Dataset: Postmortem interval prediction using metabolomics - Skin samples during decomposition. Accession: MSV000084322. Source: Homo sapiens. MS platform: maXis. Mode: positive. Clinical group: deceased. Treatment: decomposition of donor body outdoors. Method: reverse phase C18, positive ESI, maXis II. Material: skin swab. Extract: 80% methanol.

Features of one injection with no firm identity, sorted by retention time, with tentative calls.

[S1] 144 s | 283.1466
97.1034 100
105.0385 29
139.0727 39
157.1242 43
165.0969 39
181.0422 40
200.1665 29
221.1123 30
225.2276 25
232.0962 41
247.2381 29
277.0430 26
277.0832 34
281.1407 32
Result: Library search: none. No confident formula. Small ions: 157.1242 C9H17O2+.

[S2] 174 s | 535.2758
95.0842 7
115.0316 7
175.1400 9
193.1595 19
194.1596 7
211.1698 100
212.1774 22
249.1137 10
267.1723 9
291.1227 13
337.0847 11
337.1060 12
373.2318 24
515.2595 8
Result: Best ion formula, uncertain: C25H43O12+. Confidence 0.58.
Fragment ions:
- 291.1227 C16H19O5+
- 267.1723 C19H23O+
- 249.1137 C14H17O4+
- 211.1698 C13H23O2+
- 193.1595 C13H21O+
- 95.0842 C7H11+

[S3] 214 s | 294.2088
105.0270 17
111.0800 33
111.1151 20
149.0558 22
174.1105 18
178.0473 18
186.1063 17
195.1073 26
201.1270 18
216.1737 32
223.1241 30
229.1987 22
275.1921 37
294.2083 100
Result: Best ion formula, uncertain: C17H28NO3+. A better scan would help confirm this.
